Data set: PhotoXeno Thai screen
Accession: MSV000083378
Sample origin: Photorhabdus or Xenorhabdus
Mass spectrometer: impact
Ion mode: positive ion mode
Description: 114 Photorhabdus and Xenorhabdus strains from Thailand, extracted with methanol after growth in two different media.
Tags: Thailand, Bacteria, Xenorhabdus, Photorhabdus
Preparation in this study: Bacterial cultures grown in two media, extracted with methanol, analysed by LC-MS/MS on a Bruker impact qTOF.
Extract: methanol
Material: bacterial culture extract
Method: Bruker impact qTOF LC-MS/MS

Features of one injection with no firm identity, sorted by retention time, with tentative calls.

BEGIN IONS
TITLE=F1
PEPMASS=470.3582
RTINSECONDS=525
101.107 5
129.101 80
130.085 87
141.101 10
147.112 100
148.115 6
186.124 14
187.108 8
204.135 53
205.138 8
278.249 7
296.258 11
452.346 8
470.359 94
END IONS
Fragments: 452.346 C25H46N3O4+, 296.258 C18H34NO2+, 187.108 C8H15N2O3+, 147.112 C6H15N2O2+, 141.101 C7H13N2O+, 130.085 C6H12NO2+. C25H48N3O5+; most likely C25H47N3O5 as [M+H]+. No structure assigned. Confidence 0.76.

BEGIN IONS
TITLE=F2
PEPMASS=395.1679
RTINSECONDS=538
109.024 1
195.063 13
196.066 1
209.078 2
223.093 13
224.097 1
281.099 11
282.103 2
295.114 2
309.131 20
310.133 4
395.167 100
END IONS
C18H28NaO8+; most likely C18H28O8 as [M+Na]+. No structure assigned. Likely class: Carboxylic acids and derivatives. Confidence 0.83.
Structure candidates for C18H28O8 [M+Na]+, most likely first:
0.15 CC1CCCC(=O)OC(C)CC(=O)OC(C)CC(=O)OC(C)CC(=O)O1 (in silico)
0.85 not listed

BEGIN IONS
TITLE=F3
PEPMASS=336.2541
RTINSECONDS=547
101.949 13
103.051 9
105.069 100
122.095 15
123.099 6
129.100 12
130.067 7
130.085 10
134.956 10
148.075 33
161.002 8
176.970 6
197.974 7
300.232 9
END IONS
Tentative composition C20H34NO3+. A better scan would help confirm this. Confidence 0.82.

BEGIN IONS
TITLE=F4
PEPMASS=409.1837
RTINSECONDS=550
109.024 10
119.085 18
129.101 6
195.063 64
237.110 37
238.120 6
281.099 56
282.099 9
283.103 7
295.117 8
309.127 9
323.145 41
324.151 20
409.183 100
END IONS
Small ions: 119.085 C9H11+. Candidate ion formulas, none certain: C22H25N4O4+ (97% of fragment height).

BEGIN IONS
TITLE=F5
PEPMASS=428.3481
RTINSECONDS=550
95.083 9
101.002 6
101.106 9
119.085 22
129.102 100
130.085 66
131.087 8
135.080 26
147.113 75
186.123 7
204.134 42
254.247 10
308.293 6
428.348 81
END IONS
Small ions: 101.106 C5H13N2+.

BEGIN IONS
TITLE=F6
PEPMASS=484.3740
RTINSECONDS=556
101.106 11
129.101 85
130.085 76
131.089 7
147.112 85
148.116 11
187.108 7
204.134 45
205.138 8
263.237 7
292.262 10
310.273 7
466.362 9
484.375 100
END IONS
Precursor loses H2O to 466.362. Assigned ions: 147.112 C6H15N2O2+, 130.085 C6H12NO2+, 101.106 C5H13N2+. C26H50N3O5+; most likely C26H49N3O5 as [M+H]+. No structure assigned. Confidence 0.78.

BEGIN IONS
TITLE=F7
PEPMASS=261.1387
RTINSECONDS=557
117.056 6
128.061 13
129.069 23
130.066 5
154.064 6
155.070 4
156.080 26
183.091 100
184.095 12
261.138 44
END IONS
Precursor loses C6H6 to 183.091. Tentatively 2,5-dibenzylpyrazine, c1ccc(Cc2cnc(Cc3ccccc3)cn2)cc1 or a related isomer (C18H16N2, [M+H]+). Confidence 0.58.
Structure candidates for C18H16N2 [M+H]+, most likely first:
0.37 2,5-dibenzylpyrazine, c1ccc(Cc2cnc(Cc3ccccc3)cn2)cc1
0.04 4,6-dibenzylpyrimidine, c1ccc(Cc2cc(Cc3ccccc3)ncn2)cc1
0.59 not listed

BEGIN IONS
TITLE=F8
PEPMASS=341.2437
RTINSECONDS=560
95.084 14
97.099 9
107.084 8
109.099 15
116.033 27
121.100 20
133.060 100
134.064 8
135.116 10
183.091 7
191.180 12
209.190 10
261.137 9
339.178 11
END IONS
Tentatively the lipid FA 14:1 amide of asparagine (C18H32N2O4, [M+H]+). Confidence 0.57.

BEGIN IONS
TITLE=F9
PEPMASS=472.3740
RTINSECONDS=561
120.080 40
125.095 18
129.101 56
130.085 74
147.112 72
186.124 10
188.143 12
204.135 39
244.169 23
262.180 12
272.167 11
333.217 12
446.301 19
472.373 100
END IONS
Candidate ion formulas, none certain: C25H50N3O5+ (77% of fragment height).

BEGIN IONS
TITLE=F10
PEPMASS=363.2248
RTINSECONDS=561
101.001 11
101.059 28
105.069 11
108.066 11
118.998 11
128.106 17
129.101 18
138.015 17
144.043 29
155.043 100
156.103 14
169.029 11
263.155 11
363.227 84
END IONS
Tentatively the lipid FA 14:1 amide of asparagine (C18H32N2O4, [M+Na]+). This ion alone may not settle the call. Confidence 0.50.

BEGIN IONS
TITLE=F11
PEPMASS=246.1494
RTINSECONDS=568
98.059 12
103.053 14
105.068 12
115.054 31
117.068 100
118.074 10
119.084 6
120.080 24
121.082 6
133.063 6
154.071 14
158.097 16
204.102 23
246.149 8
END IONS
Precursor loses C3H6 to 204.102. Tentative composition C15H20NO2+. Confidence 0.59.

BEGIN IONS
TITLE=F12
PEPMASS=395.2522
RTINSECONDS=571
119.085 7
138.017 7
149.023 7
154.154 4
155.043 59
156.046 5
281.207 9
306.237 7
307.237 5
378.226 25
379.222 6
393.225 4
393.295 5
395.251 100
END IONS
Precursor loses NH3 to 378.226. Peaks explained: 379.222 C18H32N2NaO5+, 378.226 C19H33NNaO5+, 307.237 C18H31N2O2+, 149.023 C8H5O3+, 138.017 C6H4NO3+, 119.085 C9H11+. Tentative composition C19H36N2NaO5+. Confidence 0.58.
Structure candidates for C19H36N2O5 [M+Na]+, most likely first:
0.15 CCCCCCCCCCCCC(O)CC(=O)NC(CC(N)=O)C(=O)O (in silico)
0.85 not listed

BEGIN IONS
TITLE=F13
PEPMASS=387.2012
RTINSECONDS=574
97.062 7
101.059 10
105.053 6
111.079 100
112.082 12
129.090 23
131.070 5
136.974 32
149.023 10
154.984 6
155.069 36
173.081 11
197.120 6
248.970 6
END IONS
Tentative composition C19H31O8+. This ion alone may not settle the call. Confidence 0.59.

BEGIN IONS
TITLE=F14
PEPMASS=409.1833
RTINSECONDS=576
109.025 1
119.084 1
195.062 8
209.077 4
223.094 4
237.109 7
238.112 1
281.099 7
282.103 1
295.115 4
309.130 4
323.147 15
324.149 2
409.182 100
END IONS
C19H30NaO8+; most likely C19H30O8 as [M+Na]+. No structure assigned. A better scan would help confirm this. Confidence 0.79.

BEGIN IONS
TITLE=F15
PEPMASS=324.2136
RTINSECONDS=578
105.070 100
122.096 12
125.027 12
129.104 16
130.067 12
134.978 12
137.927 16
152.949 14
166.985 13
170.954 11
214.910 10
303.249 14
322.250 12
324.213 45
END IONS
Tentative composition C16H31NNaO4+. This ion alone may not settle the call.

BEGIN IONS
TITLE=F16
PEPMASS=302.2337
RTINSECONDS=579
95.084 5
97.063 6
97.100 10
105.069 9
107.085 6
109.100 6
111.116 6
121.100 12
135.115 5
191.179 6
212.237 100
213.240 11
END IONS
Tentative composition C16H32NO4+. Confidence 0.72.

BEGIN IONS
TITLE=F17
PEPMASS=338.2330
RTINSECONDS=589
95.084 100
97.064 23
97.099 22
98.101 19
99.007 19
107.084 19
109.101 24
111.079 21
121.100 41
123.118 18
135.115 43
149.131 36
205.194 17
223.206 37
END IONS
Small ions: 123.118 C9H15+, 97.099 C7H13+. Candidate ion formulas, none certain: C19H32NO4+ (73% of fragment height).

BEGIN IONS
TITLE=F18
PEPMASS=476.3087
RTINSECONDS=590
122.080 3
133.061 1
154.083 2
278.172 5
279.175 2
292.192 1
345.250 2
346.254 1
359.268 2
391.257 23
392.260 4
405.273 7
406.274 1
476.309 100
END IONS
Small ions: 122.080 C4H12NO3+. Candidate ion formulas, none certain: C26H42N3O5+ (93% of fragment height).

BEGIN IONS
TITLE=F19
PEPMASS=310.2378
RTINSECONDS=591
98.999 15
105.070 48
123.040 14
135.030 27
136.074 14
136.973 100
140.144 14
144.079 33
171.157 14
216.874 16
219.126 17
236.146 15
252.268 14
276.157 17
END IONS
Unassigned.

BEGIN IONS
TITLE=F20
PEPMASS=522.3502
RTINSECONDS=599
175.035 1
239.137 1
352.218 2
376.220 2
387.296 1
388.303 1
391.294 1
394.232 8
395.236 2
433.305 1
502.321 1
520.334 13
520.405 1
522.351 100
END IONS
C26H49N3NaO6+; most likely C26H49N3O6 as [M+Na]+. No structure assigned.

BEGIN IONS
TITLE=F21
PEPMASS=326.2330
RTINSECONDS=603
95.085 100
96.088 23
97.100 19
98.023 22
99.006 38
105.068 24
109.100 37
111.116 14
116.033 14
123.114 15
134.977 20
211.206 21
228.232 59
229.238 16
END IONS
Assigned ions: 228.232 C14H30NO+, 109.100 C8H13+, 105.068 C8H9+, 99.006 C4H3O3+, 98.023 C4H4NO2+, 95.085 C7H11+. C18H32NO4+; most likely C18H31NO4 as [M+H]+. No structure assigned. Confidence 0.88.
Structure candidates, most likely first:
0.08 CCCCCCCCCCCCCC(=O)NC(=O)C=CC(=O)O as [M+H]+ (in silico)
0.03 N-Myristoyl Aspartic acid, CCCCCCCCCCCCCC(=O)NC(CC(=O)O)C(=O)O as [M+H-H2O]+
0.89 not listed

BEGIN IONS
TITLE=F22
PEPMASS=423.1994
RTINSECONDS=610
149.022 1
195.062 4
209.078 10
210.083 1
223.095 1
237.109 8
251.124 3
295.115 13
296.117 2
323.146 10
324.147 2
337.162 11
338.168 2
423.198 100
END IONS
Tentative composition C20H32NaO8+. A better scan would help confirm this. Confidence 0.53.

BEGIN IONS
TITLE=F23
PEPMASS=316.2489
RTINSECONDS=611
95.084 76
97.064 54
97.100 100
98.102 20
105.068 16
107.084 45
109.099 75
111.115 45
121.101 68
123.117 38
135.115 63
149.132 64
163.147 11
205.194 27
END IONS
Tentative composition C17H34NO4+. Confidence 0.51.

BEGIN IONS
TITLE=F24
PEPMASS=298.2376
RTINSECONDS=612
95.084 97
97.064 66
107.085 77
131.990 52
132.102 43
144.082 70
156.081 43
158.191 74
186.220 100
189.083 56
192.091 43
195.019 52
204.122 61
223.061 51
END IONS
Peaks explained: 186.220 C12H28N+, 107.085 C8H11+, 95.084 C7H11+. Tentative composition C17H32NO3+. Some main peaks are unassigned, so the spectrum may be mixed.

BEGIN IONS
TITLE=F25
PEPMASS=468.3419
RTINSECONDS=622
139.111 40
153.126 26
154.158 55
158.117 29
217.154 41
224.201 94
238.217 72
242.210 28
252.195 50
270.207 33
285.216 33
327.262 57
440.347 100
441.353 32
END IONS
Precursor loses CO to 440.347. Tentative composition C25H46N3O5+. A better scan would help confirm this. Confidence 0.51.

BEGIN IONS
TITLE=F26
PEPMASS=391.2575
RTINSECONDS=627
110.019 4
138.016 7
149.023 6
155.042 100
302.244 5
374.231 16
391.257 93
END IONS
Precursor loses NH3 to 374.231. Tentative composition C20H36N2NaO4+. Confidence 0.66.

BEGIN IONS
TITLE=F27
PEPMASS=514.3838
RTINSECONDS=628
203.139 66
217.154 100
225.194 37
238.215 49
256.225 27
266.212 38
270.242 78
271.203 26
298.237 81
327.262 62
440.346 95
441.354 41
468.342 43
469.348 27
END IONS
Precursor loses C2H6O to 468.342.

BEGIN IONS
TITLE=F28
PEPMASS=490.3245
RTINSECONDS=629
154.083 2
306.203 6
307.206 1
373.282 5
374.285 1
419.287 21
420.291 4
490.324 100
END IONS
C25H45N3NaO5+; most likely C25H45N3O5 as [M+Na]+. No structure assigned. Confidence 0.76.

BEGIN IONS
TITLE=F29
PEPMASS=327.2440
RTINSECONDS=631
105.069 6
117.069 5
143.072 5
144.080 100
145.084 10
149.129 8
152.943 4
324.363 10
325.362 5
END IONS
C21H31N2O+; most likely C21H30N2O as [M+H]+. No structure assigned. Likely class: Indoles and derivatives. Confidence 0.82.
